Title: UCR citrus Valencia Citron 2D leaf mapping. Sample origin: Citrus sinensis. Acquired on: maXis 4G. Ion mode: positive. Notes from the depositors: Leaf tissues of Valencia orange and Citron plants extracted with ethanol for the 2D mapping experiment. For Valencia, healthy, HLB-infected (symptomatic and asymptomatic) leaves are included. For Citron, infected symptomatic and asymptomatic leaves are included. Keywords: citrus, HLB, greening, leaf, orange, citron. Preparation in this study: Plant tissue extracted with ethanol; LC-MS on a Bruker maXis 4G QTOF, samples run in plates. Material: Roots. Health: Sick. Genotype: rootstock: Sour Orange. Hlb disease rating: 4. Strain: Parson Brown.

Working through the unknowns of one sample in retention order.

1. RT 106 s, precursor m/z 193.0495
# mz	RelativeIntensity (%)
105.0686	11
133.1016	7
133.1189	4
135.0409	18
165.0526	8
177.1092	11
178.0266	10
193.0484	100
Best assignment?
Ion formula probably C10H9O4+.

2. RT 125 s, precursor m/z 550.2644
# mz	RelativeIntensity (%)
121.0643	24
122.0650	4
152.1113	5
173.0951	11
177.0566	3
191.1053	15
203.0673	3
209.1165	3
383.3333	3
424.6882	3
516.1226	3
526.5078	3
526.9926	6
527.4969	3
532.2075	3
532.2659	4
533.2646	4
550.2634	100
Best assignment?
Ion C28H40NO10+, likely [2M+NH4]+ of C14H18O5; structure open. Another ion of the same compound would help confirm this. (p = 0.78).
Peak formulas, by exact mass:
- 121.0643 = C8H9O+
- 173.0951 = C12H13O+
- 191.1053 = C12H15O2+
- 209.1165 = C12H17O3+
- 550.2634 = precursor

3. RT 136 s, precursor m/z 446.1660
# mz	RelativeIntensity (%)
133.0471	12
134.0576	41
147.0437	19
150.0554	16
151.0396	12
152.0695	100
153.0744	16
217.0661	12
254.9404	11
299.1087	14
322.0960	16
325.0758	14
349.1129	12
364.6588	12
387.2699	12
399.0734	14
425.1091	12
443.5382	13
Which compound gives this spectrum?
Ion formula probably C19H28NO11+. (p = 0.59).
Peak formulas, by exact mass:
- 147.0437 = C9H7O2+
- 150.0554 = C8H8NO2+
- 151.0396 = C8H7O3+
- 152.0695 = C8H10NO2+
- 217.0661 = C16H9O+
- 325.0758 = C11H17O11+
- 349.1129 = C14H21O10+ (C5H7NO lost)

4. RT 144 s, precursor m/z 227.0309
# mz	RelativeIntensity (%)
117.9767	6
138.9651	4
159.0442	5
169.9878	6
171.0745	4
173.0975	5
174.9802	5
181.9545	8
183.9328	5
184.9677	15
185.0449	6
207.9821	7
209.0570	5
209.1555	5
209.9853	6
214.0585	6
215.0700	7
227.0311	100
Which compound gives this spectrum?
Ion formula probably C11H8NaO4+. Another ion of the same compound would help confirm this.

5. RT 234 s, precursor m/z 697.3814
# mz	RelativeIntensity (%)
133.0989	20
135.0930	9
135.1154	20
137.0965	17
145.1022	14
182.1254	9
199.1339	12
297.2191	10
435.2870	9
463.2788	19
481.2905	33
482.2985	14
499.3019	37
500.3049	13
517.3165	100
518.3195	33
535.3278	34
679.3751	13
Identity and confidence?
Ion formula probably C36H57O13+. (p = 0.64).
Peak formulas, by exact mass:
- 135.1154 = C10H15+
- 137.0965 = C9H13O+
- 145.1022 = C11H13+
- 199.1339 = C11H19O3+
- 297.2191 = C21H29O+
- 499.3019 = C30H43O6+
- 517.3165 = C30H45O7+
- 535.3278 = C30H47O8+

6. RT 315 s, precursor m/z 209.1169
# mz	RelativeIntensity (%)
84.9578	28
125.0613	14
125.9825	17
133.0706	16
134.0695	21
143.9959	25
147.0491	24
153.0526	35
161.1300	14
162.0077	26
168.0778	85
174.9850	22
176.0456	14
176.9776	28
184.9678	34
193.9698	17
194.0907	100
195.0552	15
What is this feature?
Ion formula probably C12H17O3+. Much of the strong signal is not assigned to this ion.

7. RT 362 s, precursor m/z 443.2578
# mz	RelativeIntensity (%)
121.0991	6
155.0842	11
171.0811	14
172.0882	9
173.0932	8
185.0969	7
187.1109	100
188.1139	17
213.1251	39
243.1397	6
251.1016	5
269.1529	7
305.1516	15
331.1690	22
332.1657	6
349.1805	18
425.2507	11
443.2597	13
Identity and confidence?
Formula candidates: C22H39N2O5S+, score 0.38.

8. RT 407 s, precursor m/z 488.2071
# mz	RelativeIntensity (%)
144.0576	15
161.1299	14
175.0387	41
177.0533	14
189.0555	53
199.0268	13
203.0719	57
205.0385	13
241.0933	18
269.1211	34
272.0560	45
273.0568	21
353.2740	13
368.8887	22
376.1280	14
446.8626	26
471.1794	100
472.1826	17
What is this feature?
Ion formula probably C29H30NO6+. (p = 0.78).
Peak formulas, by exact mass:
- 175.0387 = C10H7O3+
- 177.0533 = C10H9O3+
- 189.0555 = C11H9O3+
- 272.0560 = C14H10NO5+
- 471.1794 = C29H27O6+ (NH3 lost)

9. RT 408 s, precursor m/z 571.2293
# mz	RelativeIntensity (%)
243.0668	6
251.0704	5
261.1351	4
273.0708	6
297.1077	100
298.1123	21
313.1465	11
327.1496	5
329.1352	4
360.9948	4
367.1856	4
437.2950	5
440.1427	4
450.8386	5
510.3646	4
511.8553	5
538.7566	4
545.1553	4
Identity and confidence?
Ion C32H36NaO8+, likely [2M+Na]+ of C16H18O4; structure open. Another ion of the same compound would help confirm this. (p = 0.79).
Peak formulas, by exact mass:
- 251.0704 = C16H11O3+
- 297.1077 = C16H18NaO4+
- 367.1856 = C21H28NaO4+

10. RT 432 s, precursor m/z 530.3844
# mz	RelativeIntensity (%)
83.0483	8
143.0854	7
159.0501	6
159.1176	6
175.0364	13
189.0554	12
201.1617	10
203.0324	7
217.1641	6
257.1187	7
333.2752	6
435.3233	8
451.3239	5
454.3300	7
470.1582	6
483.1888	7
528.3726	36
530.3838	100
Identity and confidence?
Ion formula probably C32H52NO5+.

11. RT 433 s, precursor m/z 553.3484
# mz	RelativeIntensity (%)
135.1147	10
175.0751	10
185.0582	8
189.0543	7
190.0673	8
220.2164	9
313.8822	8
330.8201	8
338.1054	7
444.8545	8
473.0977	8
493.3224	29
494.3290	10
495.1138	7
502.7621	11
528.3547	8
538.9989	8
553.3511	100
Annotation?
Ion formula probably C32H50NaO6+. A better scan would help confirm this.

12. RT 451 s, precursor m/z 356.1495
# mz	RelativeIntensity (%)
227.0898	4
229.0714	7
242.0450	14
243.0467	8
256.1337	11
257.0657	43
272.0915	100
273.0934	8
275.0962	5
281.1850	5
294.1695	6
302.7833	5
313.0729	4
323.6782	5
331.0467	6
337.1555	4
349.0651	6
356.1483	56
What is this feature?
Ion C20H22NO5+, likely [M+H]+ of C20H21NO5; structure open. (p = 0.70).
Peak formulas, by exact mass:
- 227.0898 = C11H15O5+
- 242.0450 = C13H8NO4+
- 256.1337 = C16H18NO2+
- 272.0915 = C15H14NO4+ (C5H8O lost)
- 356.1483 = precursor

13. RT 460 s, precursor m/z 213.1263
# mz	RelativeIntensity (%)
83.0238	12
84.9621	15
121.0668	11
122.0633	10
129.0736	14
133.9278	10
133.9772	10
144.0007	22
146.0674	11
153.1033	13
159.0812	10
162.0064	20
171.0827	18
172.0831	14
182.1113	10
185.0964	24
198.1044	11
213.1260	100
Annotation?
Ion formula probably C15H17O+. A better scan would help confirm this. Much of the strong signal is not assigned to this ion.

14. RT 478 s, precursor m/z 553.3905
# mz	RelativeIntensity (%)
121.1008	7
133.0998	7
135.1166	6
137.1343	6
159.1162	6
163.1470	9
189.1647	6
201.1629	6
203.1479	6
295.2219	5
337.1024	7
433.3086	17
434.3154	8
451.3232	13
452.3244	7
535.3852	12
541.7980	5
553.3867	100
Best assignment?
Ion formula probably C35H53O5+. Another ion of the same compound would help confirm this. (p = 0.76).
Peak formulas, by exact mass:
- 121.1008 = C9H13+
- 133.0998 = C10H13+
- 135.1166 = C10H15+
- 159.1162 = C12H15+
- 163.1470 = C12H19+
- 189.1647 = C14H21+
- 201.1629 = C15H21+
- 433.3086 = C30H41O2+
- 451.3232 = C30H43O3+
- 553.3867 = precursor

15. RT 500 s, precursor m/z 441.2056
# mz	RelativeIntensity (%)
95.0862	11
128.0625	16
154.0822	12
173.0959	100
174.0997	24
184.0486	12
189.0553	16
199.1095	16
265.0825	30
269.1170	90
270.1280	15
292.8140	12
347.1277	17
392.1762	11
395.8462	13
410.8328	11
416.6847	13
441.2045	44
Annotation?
Fragments with one fitting formula: 95.0862 C7H11+.

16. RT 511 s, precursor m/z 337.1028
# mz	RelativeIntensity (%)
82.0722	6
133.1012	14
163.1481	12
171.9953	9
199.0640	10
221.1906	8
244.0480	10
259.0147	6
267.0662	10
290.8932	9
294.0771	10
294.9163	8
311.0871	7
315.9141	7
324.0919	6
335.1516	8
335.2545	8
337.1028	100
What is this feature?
Fragments with one fitting formula: 133.1012 C10H13+.

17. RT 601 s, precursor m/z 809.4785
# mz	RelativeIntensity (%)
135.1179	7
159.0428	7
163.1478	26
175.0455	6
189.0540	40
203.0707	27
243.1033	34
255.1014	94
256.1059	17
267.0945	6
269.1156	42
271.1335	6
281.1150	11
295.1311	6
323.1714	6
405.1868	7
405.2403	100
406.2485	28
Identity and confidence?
The ion at 405.2403 would be the monomer if this is a proton-bound dimer. Fragments with one fitting formula: 163.1478 C12H19+, 135.1179 C10H15+.

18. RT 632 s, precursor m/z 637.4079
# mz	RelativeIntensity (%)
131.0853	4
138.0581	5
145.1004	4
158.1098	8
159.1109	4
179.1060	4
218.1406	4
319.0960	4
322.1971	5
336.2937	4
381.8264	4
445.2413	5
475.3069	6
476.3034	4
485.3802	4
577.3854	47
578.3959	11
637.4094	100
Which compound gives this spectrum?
Ion formula probably C37H58NaO7+. (p = 0.58).
Peak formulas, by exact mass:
- 131.0853 = C10H11+
- 145.1004 = C11H13+
- 179.1060 = C11H15O2+
- 475.3069 = C28H43O6+
- 577.3854 = C35H54NaO5+ (C2H4O2 lost)
- 637.4094 = precursor

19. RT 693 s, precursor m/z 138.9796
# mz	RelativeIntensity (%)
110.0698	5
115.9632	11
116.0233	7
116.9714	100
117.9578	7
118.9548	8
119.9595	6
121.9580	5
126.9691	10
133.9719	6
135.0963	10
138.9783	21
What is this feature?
Reads as inorganic or metal-containing ion. (p = 0.80)

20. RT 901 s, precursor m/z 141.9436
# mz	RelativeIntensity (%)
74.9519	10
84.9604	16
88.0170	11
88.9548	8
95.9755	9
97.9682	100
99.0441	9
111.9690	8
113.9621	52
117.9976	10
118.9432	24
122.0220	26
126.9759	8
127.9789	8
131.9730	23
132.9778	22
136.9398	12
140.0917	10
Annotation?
Reads as inorganic or metal-containing ion. A better scan would help confirm this. (p = 0.77)
